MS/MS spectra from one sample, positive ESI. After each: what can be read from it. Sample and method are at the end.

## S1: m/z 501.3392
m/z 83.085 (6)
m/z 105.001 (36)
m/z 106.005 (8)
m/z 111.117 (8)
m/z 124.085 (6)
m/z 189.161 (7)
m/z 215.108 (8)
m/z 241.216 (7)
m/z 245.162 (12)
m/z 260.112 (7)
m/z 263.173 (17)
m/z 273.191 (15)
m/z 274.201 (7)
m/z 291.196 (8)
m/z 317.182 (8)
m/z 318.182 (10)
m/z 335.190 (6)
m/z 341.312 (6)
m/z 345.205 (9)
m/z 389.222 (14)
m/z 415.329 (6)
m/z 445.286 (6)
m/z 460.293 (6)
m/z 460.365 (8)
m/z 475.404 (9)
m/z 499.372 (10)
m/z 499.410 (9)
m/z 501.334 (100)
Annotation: Low-mass fragments fit 111.117 C8H15+, 83.085 C6H11+. Observed at 515 s.

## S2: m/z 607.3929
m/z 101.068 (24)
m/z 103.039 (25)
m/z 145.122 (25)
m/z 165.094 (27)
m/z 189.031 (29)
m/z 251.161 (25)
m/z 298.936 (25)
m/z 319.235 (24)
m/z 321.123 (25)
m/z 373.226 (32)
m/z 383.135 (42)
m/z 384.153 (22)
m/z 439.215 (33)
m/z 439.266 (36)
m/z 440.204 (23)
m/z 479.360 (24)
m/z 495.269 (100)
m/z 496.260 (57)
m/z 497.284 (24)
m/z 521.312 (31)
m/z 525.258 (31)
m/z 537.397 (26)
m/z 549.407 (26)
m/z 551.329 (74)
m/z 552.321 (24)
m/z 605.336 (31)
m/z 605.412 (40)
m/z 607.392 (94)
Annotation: Tentative composition C38H56O4P+. This scan alone may not settle the call. Some main peaks are unassigned, so the spectrum may be mixed. Observed at 516 s.

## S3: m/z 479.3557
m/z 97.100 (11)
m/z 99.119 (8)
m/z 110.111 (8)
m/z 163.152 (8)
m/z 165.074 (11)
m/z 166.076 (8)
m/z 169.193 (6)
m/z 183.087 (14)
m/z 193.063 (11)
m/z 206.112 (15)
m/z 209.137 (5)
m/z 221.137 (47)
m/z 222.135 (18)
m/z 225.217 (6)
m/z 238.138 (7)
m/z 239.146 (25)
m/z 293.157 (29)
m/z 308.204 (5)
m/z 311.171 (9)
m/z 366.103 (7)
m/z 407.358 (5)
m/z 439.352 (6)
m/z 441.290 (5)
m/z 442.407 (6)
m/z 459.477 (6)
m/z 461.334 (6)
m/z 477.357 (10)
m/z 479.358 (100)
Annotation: Low-mass fragments fit 97.100 C7H13+. Observed at 515 s.

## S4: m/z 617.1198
m/z 101.069 (6)
m/z 149.131 (4)
m/z 162.138 (2)
m/z 173.118 (2) "C9H17O3+"
m/z 180.188 (2)
m/z 194.152 (3) "C10H18N4+•"
m/z 223.060 (3)
m/z 227.042 (7)
m/z 264.234 (2)
m/z 268.029 (2)
m/z 268.143 (3)
m/z 281.054 (6)
m/z 299.067 (7)
m/z 300.096 (3)
m/z 301.060 (5)
m/z 303.049 (2)
m/z 305.209 (2)
m/z 355.081 (3)
m/z 356.071 (3)
m/z 358.066 (4)
m/z 359.042 (2)
m/z 368.035 (2)
m/z 373.098 (3)
m/z 374.096 (4)
m/z 461.334 (2)
m/z 615.163 (3)
m/z 615.589 (4)
m/z 617.119 (100) "C24H25ClF3N6O6S+ (precursor)"
Annotation: Tentative composition C24H25ClF3N6O6S+. Observed at 518 s.

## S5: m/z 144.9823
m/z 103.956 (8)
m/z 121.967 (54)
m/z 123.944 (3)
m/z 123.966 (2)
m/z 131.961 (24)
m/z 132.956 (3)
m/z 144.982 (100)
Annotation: Likely inorganic or metal-containing ion. Observed at 518 s.

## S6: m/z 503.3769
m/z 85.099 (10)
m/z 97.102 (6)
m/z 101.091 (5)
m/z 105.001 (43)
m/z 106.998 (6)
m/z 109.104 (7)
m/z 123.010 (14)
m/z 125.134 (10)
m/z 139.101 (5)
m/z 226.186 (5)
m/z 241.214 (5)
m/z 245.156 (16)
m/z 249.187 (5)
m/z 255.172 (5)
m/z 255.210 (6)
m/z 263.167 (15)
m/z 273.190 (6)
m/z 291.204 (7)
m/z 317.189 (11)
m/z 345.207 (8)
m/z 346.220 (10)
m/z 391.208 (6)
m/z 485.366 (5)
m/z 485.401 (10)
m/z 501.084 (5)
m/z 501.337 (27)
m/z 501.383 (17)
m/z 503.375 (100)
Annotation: Tentative composition C28H55O5S+. Observed at 516 s.

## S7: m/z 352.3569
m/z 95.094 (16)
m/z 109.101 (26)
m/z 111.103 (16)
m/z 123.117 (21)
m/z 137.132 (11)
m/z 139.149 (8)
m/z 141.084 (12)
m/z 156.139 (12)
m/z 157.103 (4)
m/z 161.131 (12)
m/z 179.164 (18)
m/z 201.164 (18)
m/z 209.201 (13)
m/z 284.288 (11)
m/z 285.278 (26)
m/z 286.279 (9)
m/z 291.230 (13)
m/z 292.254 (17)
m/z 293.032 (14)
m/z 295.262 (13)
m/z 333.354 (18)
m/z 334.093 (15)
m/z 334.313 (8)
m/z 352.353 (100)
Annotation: Low-mass fragments fit 156.139 C9H18NO+, 139.149 C10H19+, 137.132 C10H17+, 123.117 C9H15+, 109.101 C8H13+. Observed at 519 s.

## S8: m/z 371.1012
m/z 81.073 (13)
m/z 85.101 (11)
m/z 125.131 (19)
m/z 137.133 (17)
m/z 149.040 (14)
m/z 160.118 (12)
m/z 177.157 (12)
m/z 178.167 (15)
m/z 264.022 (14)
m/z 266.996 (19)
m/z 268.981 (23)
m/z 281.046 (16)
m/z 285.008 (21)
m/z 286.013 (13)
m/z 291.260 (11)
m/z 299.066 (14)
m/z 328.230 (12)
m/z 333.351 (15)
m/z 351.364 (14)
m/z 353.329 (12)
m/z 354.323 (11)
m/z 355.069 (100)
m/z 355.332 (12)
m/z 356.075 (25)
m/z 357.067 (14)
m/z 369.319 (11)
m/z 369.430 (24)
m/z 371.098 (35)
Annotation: Low-mass fragments fit 137.133 C10H17+, 85.101 C6H13+. Observed at 518 s.

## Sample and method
Source: Homo sapiens
Mass spectrometer: maXis
Study design: Saliva from children with severe dental caries and caries-free children was profiled by untargeted LC-MS/MS to check whether small-molecule profiles differ with oral health status. The results were compared with biosynthetic gene clusters predicted from oral metagenomes.
Extract: methanol-water (4:1)
Clinical group: healthy, caries free
Dentition stage: Mixed
Method: C18 reverse phase, ESI positive, maXis
Material: saliva
Project: Children Saliva
